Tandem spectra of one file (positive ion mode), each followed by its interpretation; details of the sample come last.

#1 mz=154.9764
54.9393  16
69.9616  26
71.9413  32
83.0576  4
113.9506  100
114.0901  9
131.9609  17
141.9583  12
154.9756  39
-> Reads as inorganic or metal-containing ion. Estimated probability 0.80. Retention 0.2 min.

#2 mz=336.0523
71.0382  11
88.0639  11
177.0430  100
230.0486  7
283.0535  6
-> Reads as metal adduct ion. Estimated probability 0.55. Retention 0.4 min.

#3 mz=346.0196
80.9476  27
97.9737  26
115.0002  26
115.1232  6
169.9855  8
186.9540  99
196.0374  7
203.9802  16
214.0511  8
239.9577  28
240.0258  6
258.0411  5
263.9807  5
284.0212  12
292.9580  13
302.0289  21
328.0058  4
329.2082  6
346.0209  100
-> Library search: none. Tentative formulas, best first: C10H13NNaO9S+ 0.17. Neutral losses: CO2 to 302.0289. Small ions: 115.1232 C6H15N2+. Retention 0.4 min.

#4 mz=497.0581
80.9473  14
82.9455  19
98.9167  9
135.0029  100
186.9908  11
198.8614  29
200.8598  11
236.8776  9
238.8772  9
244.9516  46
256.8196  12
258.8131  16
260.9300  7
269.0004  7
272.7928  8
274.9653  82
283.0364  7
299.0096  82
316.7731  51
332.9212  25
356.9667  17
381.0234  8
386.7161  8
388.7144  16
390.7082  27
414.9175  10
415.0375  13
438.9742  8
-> Reads as inorganic or metal-containing ion. Estimated probability 0.80. Retention 0.4 min.

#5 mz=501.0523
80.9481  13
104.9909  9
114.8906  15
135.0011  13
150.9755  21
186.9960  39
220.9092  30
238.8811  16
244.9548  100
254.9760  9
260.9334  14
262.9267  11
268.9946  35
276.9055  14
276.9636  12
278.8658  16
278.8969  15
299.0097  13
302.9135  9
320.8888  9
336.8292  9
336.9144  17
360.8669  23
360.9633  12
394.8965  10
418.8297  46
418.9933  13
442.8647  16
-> Reads as inorganic or metal-containing ion. Estimated probability 0.80. Retention 0.4 min.

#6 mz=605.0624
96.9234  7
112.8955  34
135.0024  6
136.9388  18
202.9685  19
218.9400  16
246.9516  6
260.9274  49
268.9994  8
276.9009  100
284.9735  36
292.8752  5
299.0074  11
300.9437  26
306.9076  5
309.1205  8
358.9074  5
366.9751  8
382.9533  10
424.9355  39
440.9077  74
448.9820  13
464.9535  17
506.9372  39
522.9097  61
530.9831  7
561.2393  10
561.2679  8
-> Reads as inorganic or metal-containing ion. Estimated probability 0.80. Retention 0.4 min.

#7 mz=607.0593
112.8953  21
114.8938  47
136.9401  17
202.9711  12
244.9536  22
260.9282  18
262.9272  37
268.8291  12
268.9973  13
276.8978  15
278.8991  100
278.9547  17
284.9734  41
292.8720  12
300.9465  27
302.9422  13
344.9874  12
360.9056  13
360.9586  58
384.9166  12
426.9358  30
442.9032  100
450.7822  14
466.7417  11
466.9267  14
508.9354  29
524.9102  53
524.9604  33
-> Reads as inorganic or metal-containing ion. Estimated probability 0.80. Retention 0.4 min.

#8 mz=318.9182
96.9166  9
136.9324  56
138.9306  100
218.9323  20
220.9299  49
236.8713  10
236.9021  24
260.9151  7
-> Reads as inorganic or metal-containing ion. Estimated probability 0.80. Retention 0.4 min.

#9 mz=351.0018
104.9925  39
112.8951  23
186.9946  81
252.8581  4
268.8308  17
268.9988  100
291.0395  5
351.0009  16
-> Probably not a sample metabolite as such: salt cluster ion, C8H12O8Na5+. Estimated probability 0.88. Retention 0.4 min.

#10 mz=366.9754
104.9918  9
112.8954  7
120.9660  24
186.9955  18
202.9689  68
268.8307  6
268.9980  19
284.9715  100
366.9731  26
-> Reads as inorganic or metal-containing ion. Estimated probability 0.80. Retention 0.4 min.

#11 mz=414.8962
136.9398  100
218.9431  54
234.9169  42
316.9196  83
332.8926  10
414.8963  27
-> Reads as inorganic or metal-containing ion. Estimated probability 0.80. Retention 0.4 min.

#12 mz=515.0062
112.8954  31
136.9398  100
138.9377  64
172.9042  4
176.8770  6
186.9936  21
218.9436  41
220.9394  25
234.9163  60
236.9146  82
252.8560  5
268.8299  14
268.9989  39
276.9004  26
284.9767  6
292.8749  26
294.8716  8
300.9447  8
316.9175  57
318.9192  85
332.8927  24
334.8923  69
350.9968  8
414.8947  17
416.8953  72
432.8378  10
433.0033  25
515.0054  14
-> Reads as inorganic or metal-containing ion. Estimated probability 0.80. Retention 0.4 min.

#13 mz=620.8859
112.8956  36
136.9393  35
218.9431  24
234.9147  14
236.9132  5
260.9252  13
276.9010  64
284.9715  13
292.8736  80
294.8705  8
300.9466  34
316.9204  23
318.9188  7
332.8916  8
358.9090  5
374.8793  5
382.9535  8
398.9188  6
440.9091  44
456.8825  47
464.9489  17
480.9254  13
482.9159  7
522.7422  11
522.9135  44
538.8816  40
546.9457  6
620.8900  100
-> Reads as inorganic or metal-containing ion. Estimated probability 0.80. Retention 0.4 min.

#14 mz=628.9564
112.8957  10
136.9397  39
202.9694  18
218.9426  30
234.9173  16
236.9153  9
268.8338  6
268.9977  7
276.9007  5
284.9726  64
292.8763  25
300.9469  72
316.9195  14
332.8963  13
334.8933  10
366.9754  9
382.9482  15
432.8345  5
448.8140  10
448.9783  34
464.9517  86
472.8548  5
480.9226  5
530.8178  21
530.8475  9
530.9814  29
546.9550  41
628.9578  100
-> Reads as inorganic or metal-containing ion. Estimated probability 0.80. Retention 0.4 min.

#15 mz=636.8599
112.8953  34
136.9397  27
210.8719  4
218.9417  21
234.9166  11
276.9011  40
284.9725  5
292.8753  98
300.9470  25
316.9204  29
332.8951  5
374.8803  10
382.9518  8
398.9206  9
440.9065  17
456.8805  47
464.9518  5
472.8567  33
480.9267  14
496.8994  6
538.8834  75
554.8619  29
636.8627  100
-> Reads as inorganic or metal-containing ion. Estimated probability 0.80. Retention 0.4 min.

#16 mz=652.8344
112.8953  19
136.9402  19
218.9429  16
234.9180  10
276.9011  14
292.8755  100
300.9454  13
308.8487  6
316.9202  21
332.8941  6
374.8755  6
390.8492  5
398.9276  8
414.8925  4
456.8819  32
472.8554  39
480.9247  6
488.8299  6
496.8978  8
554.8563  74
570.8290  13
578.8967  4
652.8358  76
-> Reads as inorganic or metal-containing ion. Estimated probability 0.80. Retention 0.4 min.

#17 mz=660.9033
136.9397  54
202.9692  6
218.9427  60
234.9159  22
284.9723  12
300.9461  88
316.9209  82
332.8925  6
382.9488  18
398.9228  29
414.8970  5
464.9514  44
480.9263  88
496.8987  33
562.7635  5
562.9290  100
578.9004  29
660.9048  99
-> Reads as inorganic or metal-containing ion. Estimated probability 0.80. Retention 0.4 min.

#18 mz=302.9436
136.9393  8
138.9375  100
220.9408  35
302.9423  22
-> Reads as inorganic or metal-containing ion. Estimated probability 0.80. Retention 0.4 min.

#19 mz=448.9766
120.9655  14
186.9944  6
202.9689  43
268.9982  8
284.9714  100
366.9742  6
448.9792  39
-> Reads as inorganic or metal-containing ion. Estimated probability 0.80. Retention 0.4 min.

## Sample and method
Study design: Lipidomics of retinal exudates in Coats disease, comparing subretinal fluid and cyst/blood-derived material with plasma from patients and a control. Pooled plasma, lipid standards and experiment pools serve as quality and reference samples.
Run type: pooled QC
Method: positive mode
Data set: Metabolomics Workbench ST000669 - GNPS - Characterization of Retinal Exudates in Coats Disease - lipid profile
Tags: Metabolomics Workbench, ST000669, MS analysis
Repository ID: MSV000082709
